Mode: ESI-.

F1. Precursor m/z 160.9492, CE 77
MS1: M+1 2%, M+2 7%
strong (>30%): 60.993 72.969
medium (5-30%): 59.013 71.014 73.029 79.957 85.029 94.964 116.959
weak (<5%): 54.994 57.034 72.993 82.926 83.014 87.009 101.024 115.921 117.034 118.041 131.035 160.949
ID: Unknown. Retention time: 18.0 min.

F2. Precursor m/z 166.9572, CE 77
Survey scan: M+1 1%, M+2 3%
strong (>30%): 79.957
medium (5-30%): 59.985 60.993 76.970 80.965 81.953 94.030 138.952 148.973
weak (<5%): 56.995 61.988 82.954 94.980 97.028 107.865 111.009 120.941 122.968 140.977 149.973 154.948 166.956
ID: Reads as inorganic or metal-containing ion. Retention time: 17.9 min.

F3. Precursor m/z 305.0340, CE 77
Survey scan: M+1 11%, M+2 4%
strong (>30%): 79.957 80.965 [HO3S-]
medium (5-30%): 149.024 [C8H5O3-] 164.048 223.061 [C11H11O5- (loss of H2O3S)]
weak (<5%): 59.014 61.988 65.003 71.014 87.009 92.064 92.069 93.035 114.020 121.029 131.082 156.945 193.014 204.912 208.037 224.065
ID: Ion formula probably C11H13O8S-. Retention time: 17.7 min.

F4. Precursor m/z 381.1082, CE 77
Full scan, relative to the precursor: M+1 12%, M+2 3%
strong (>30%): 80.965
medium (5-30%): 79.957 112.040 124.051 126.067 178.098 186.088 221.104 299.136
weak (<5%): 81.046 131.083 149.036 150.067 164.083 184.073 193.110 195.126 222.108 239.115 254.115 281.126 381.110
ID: Candidate ion formulas, none certain: C12H21N4O8S- (100% of fragment height). Top candidate: [M-H]- of C12H22N4O8S. If C12H21N4O8S-: fragments: 299.136 C12H19N4O5-, 239.115 C10H15N4O3-, 221.104 C10H13N4O2-, 186.088 C7H12N3O3-, 178.098 C9H12N3O-, 131.083 C5H11N2O2-, 126.067 C5H8N3O-, 124.051 C5H6N3O-, 112.040 C5H6NO2-, 80.965 HO3S-. Retention time: 17.6 min.

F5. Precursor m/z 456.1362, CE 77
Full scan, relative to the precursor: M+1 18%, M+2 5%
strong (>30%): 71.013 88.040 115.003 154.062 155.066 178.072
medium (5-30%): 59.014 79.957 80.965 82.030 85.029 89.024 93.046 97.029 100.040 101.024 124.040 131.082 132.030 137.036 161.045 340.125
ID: Mass differences fit C12H20O10 to 132.030. Low-mass fragments fit 161.045 C6H9O5-, 154.062 C6H8N3O2-, 131.082 C5H11N2O2-, 124.040 C6H6NO2-, 115.003 C4H3O4-, 101.024 C4H5O3-, 100.040 C4H6NO2-, 97.029 C5H5O2-, 93.046 C5H5N2-, 89.024 C3H5O3-, 88.040 C3H6NO2-, 85.029 C4H5O2-, 82.030 C4H4NO-, 71.013 C3H3O2-, 59.014 C2H3O2-. Often a marker: 161.045 (hexose fragment), 89.024 (lactate); isomers are possible. Candidate ion formulas, none certain: C19H27N3O6PS- (100% of fragment height). Retention time: 17.7 min.

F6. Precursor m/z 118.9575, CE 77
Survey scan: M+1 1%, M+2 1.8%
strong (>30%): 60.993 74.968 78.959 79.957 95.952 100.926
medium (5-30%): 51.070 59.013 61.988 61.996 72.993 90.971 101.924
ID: Reads as inorganic or metal-containing ion. Retention time: 17.9 min.

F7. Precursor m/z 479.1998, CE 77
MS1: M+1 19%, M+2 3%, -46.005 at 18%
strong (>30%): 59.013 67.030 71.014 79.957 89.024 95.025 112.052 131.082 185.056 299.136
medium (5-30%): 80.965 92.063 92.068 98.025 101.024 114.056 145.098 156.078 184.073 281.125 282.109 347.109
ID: Mass differences fit C6H12O6 to 299.136. Low-mass fragments fit 156.078 C6H10N3O2-, 145.098 C6H13N2O2-, 131.082 C5H11N2O2-, 114.056 C5H8NO2-, 112.052 C4H6N3O-, 101.024 C4H5O3-, 98.025 C4H4NO2-, 95.025 C4H3N2O-, 89.024 C3H5O3-, 71.014 C3H3O2-, 67.030 C3H3N2-, 59.013 C2H3O2-. Often a marker: 89.024 (lactate); isomers are possible. Candidate ion formulas, none certain: C18H31N4O11- (87% of fragment height). Retention time: 17.5 min.

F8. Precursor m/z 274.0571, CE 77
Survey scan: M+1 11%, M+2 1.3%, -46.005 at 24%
strong (>30%): 79.957 80.965 83.050 [C5H7O-] 85.029 [C4H5O2-] 100.040 [C4H6NO2-] 102.056 [C4H8NO2-] 127.040 [C6H7O3-] 128.035 [C5H6NO3-] 140.072 [C7H10NO2-] 145.098 146.046 [C5H8NO4-]
medium (5-30%): 71.014 [C3H3O2-] 74.024 [C2H4NO2-] 82.030 [C4H4NO-] 84.046 [C4H6NO-] 92.068 97.041 101.024 [C4H5O3-] 131.083 140.082 142.087 [C7H12NO2-] 203.102
ID: Ion formula probably C10H12NO8-. Retention time: 18.0 min.

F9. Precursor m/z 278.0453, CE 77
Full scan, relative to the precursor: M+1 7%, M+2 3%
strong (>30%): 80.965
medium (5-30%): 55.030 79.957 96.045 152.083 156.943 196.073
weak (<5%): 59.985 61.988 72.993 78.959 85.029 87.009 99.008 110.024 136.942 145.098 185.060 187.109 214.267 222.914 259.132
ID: Candidate ion formulas, none certain: C8H12N3O6S- (71% of fragment height). Top candidate: [M-H]- of C8H13N3O6S. If C8H12N3O6S-: peaks explained: 196.073 C8H10N3O3-, 152.083 C7H10N3O-, 96.045 C5H6NO-, 80.965 HO3S-, 55.030 C2H3N2-. Retention time: 17.6 min.

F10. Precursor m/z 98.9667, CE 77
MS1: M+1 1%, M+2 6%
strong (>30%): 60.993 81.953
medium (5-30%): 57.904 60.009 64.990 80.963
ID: Reads as inorganic or metal-containing ion. Retention time: 17.7 min.

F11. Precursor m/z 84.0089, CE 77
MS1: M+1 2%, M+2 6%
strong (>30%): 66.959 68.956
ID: Ion formula probably C3H2NO2-. Retention time: 18.0 min.

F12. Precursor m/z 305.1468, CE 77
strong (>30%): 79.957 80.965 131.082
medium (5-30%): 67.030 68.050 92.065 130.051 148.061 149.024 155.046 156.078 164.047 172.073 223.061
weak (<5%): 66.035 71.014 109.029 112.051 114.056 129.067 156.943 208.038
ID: Low-mass fragments fit 172.073 C6H10N3O3-, 156.078 C6H10N3O2-, 155.046 C6H7N2O3-, 148.061 C5H10NO4-, 131.082 C5H11N2O2-, 130.051 C5H8NO3-, 68.050 C4H6N-, 67.030 C3H3N2-. The spectrum may be mixed. Retention time: 17.9 min.

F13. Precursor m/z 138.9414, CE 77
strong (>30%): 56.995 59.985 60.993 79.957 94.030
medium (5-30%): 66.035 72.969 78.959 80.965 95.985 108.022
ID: Unassigned. Retention time: 17.6 min.

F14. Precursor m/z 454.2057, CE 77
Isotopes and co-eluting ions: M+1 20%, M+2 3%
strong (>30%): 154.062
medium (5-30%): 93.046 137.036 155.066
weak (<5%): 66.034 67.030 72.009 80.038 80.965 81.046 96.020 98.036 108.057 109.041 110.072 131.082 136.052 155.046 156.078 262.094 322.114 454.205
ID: Low-mass fragments fit 154.062 C6H8N3O2-, 93.046 C5H5N2-. Candidate ion formulas, none certain: C18H28N7O7- (97% of fragment height). Retention time: 17.9 min.

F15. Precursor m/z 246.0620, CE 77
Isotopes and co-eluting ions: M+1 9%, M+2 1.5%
strong (>30%): 98.025 [C4H4NO2-] 102.056 [C4H8NO2-] 128.035 [C5H6NO3-] 146.046 [C5H8NO4-]
medium (5-30%): 59.013 [C2H3O2-] 79.957 80.965 88.040 [C3H6NO2-] 92.063 99.028 112.040 [C5H6NO2-] 113.035 142.051 [C6H8NO3-] 185.129 187.108
weak (<5%): 56.995 61.988 69.034 84.045 [C4H6NO-] 99.009 [C4H3O3-] 129.038 204.914
ID: [M-H]- of C9H13NO7; best candidate, uncertain: N(2)-Succinylglutamate, O=C(O)CCC(=O)NC(CCC(=O)O)C(=O)O. Retention time: 17.9 min.
Structure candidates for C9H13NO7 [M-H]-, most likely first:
  N(2)-Succinylglutamate, O=C(O)CCC(=O)NC(CCC(=O)O)C(=O)O, p=67%
  not listed, p=33%

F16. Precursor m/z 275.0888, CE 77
strong (>30%): 98.025 [C4H4NO2-] 102.056 [C4H8NO2-] 110.025 [C5H4NO2-] 118.051 [C4H8NO3-] 128.035 [C5H6NO3-] 131.082 [C5H11N2O2-] 146.046 [C5H8NO4-]
medium (5-30%): 59.013 [C2H3O2-] 71.013 [C3H3O2-] 79.957 80.965 82.030 [C4H4NO-] 84.045 [C4H6NO-] 86.025 [C3H4NO2-] 96.009 [C4H2NO2-] 97.041 [C4H5N2O-] 99.056 [C4H7N2O-] 113.035 [C4H5N2O2-] 127.051 [C5H7N2O2-] 142.062 156.078 241.083
ID: Ion formula probably C10H15N2O7-. The spectrum may be mixed. Retention time: 17.5 min.

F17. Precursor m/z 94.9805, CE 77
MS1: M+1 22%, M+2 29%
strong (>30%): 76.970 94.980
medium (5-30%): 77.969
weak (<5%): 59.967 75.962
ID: Reads as inorganic or metal-containing ion. A better scan would help confirm this. Retention time: 17.5 min.

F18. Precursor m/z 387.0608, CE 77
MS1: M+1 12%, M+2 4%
strong (>30%): 80.965 [HO3S-]
medium (5-30%): 59.013 [C2H3O2-] 61.988 70.029 71.013 [C3H3O2-] 78.959 79.957 89.024 [C3H5O3-] 92.067 96.009 96.970 101.024 [C4H5O3-] 143.035 [C6H7O4-] 155.046 206.997 [C6H7O6S-]
weak (<5%): 87.009 88.040 97.029 [C5H5O2-] 115.003 128.035 132.030 145.098
ID: Likely formula C12H20O12S ([M-H]-, ion C12H19O12S-). Retention time: 17.9 min.

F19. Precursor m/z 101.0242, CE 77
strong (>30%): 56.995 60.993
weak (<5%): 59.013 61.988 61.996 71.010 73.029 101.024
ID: Ion formula probably C4H5O3-. This spectrum alone may not be enough to confirm it. Much of the strong signal is not assigned to this ion. The spectrum may be mixed. Retention time: 17.9 min.

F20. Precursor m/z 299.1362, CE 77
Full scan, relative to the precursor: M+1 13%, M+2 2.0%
strong (>30%): 124.051 [C5H6N3O-] 221.104 [C10H13N4O2- (loss of C2H6O3)]
medium (5-30%): 59.013 [C2H3O2-] 61.988 66.035 [C4H4N-] 72.969 79.030 [C4H3N2-] 79.957 80.965 92.066 96.057 [C4H6N3-] 122.061 [C7H8NO-] 123.044 131.082 [C5H11N2O2-] 193.109 [C9H13N4O-] 222.107 239.115 [C10H15N4O3- (loss of C2H4O2)]
weak (<5%): 70.029 71.013 [C3H3O2-] 94.041 221.126 240.117
ID: Ion formula probably C12H19N4O5-. Retention time: 17.5 min.

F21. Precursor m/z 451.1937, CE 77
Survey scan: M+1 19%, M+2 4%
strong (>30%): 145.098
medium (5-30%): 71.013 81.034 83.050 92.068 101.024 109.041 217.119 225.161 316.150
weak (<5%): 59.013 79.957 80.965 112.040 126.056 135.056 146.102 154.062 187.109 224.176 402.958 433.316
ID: Low-mass fragments fit 145.098 C6H13N2O2-, 109.041 C5H5N2O-, 101.024 C4H5O3-, 83.050 C5H7O-, 81.034 C5H5O-, 71.013 C3H3O2-. Retention time: 17.5 min.

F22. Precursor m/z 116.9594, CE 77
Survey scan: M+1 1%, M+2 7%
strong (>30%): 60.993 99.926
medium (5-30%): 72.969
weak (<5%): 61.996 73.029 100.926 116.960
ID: Reads as inorganic or metal-containing ion. Retention time: 17.7 min.

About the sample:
Study organism: Mus musculus
MS platform: Thermo Q Exactive Orbitrap
Sample metadata: chromatography: HILIC; Merck SeQuant ZIC-pHILIC (150 x 2.1mm,5um); material: Feces
Data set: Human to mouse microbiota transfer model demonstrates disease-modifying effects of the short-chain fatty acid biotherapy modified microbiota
